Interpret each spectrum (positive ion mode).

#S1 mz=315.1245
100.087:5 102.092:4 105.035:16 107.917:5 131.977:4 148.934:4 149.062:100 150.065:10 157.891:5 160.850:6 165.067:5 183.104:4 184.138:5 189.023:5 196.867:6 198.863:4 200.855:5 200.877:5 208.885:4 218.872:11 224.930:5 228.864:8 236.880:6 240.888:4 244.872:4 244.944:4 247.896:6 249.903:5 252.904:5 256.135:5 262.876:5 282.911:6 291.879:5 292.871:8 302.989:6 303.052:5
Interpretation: [M+H]+ of C18H18O5; a weak lead is Diethylene glycol dibenzoate, O=C(OCCOCCOC(=O)c1ccccc1)c1ccccc1 or something close to it. RT = 0.8 min.
Assigned peaks: 105.035: C7H5O+; 149.062: C9H9O2+ (loss of C9H10O3); 183.104: C10H15O3+ (loss of C8H4O2)
Structure candidates for C18H18O5 [M+H]+, most likely first: Diethylene glycol dibenzoate, O=C(OCCOCCOC(=O)c1ccccc1)c1ccccc1: 43%; other: 57%

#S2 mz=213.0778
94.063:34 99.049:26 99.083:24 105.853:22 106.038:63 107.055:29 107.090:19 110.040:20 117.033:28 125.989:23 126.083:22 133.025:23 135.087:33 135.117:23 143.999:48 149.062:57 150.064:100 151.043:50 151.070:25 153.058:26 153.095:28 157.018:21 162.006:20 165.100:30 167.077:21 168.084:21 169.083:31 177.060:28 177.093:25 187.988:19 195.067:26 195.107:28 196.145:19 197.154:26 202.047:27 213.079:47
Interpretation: Best ion formula, uncertain: C10H13O5+. Much of the strong signal is not assigned to this ion. RT = 1.0 min

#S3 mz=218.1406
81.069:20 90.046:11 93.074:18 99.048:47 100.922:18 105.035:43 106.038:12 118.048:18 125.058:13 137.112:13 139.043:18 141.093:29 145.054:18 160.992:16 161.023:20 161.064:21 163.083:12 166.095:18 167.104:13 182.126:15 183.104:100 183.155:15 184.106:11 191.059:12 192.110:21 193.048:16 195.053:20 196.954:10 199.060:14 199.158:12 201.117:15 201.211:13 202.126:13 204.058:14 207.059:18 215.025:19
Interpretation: Best ion formula, uncertain: C10H20NO4+. Much of the strong signal is not assigned to this ion. RT = 1.1 min

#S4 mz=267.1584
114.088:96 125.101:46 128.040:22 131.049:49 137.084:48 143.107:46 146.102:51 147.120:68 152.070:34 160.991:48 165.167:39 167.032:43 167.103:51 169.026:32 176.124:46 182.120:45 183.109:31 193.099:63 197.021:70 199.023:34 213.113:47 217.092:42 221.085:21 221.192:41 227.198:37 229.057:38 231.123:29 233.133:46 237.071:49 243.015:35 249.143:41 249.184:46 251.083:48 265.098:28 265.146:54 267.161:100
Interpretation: Best ion formula, uncertain: C15H23O4+. This scan alone may not settle the call. Much of the strong signal is not assigned to this ion. RT = 1.2 min

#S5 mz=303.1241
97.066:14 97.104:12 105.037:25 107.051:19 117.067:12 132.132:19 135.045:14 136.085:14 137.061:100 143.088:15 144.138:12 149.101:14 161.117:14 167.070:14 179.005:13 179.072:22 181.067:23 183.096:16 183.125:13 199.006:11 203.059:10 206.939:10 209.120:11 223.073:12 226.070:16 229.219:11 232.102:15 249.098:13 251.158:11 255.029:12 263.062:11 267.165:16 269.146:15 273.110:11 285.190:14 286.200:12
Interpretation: Best ion formula, uncertain: C17H19O5+. Much of the strong signal is not assigned to this ion. RT = 1.3 min

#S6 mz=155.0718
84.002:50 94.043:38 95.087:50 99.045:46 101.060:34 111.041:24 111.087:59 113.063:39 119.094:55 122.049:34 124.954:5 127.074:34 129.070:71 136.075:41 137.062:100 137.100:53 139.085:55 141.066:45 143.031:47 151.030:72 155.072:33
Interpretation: Best ion formula, uncertain: C8H11O3+. Much of the strong signal is not assigned to this ion. RT = 1.3 min

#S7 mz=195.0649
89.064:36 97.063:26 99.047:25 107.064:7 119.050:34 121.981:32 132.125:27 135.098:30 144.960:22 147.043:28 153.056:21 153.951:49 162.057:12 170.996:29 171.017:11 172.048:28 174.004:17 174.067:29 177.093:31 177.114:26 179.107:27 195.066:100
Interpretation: Best ion formula, uncertain: C8H12NaO4+. This ion alone may not settle the call. Much of the strong signal is not assigned to this ion. RT = 1.4 min

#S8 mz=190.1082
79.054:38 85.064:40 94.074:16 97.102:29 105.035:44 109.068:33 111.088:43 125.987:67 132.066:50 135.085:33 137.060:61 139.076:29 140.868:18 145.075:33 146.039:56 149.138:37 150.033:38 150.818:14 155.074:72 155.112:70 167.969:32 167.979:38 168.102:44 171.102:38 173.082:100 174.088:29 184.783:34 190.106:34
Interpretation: Best ion formula, uncertain: C8H16NO4+. RT = 1.5 min

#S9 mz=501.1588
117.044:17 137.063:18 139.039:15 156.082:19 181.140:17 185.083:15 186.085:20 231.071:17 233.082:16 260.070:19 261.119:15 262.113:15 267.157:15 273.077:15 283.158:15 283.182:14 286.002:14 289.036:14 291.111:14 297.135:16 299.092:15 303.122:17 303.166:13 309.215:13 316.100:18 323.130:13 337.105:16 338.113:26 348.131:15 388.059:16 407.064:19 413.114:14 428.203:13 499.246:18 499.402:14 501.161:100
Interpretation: Best ion formula, uncertain: C20H30NaO13+. This ion alone may not settle the call. RT = 1.6 min.
Assigned peaks: 185.083: C9H13O4+; 231.071: C6H15O9+; 267.157: C13H24NaO4+; 283.158: C15H23O5+; 291.111: C12H19O8+; 299.092: C17H15O5+; 413.114: C18H21O11+ (loss of C2H9NaO2); 501.161: C20H30NaO13+ (precursor)

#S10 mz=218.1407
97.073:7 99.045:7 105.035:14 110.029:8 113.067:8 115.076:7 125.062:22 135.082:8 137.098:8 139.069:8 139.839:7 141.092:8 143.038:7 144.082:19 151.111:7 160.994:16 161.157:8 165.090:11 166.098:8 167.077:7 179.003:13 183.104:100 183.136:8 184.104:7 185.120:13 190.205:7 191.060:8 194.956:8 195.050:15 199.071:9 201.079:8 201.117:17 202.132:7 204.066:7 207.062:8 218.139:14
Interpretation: Best ion formula, uncertain: C10H20NO4+. RT = 1.6 min.
Assigned peaks: 99.045: C5H7O2+ (loss of C5H13NO2); 105.035: C7H5O+ (loss of C3H15NO3); 115.076: C6H11O2+ (loss of C4H9NO2); 125.062: C7H9O2+ (loss of C3H11NO2); 135.082: C9H11O+ (loss of CH9NO3); 137.098: C9H13O+ (loss of CH7NO3); 141.092: C8H13O2+ (loss of C2H7NO2); 183.104: C10H15O3+ (loss of H2O + NH3); 218.139: C10H20NO4+ (precursor)

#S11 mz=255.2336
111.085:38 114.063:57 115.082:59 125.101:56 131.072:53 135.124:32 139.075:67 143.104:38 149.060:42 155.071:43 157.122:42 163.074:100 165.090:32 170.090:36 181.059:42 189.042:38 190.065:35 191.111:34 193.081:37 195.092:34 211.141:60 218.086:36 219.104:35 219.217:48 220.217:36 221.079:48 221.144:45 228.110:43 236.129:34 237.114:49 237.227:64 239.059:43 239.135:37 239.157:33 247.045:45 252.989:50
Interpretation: Best ion formula, uncertain: C16H31O2+. Much of the strong signal is not assigned to this ion. RT = 1.6 min

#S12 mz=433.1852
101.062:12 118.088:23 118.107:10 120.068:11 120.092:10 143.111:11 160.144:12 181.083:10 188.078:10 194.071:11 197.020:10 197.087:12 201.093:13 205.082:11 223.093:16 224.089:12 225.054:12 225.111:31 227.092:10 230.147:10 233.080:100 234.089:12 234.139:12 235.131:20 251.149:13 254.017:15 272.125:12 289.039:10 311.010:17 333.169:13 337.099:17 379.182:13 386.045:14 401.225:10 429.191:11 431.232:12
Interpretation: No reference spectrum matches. No formula scored well. Fragments with one fitting formula: 160.144 C7H18N3O+, 118.088 C5H12NO2+. RT = 1.6 min

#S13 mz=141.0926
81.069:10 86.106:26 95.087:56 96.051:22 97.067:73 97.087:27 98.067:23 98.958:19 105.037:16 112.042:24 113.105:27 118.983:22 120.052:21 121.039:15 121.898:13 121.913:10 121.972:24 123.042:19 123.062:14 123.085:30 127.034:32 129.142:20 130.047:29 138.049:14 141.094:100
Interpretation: Best ion formula, uncertain: C8H13O2+. RT = 1.7 min

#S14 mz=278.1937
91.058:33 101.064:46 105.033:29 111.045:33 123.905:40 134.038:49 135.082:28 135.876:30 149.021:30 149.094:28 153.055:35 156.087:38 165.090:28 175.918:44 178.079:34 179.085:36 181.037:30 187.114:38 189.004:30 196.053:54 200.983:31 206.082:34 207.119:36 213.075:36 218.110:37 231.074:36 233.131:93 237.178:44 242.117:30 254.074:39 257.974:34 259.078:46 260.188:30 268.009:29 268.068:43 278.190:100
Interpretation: Best ion formula, uncertain: C20H24N+. This scan alone may not settle the call. Much of the strong signal is not assigned to this ion. RT = 1.7 min

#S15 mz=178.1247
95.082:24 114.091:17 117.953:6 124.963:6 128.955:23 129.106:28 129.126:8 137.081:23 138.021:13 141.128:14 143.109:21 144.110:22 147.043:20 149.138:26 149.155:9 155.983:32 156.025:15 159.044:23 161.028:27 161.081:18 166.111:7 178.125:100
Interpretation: Best ion formula, uncertain: C11H16NO+. This scan alone may not settle the call. Much of the strong signal is not assigned to this ion. RT = 1.7 min

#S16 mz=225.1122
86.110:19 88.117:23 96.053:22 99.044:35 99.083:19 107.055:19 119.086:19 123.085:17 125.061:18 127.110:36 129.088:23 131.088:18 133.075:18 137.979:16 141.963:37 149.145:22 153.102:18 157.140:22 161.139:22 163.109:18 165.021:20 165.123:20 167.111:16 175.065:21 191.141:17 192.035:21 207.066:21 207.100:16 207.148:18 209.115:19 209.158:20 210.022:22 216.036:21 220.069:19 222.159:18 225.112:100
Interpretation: Best ion formula, uncertain: C12H17O4+. This scan alone may not settle the call. Much of the strong signal is not assigned to this ion. RT = 1.9 min

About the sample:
Source: Homo sapiens
MS platform: maXis
Preparation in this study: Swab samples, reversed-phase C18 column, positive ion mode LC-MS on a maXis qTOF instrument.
Method: C18 column, positive mode, maXis
Material: swab, ear
Title: Surferbiome Morocco
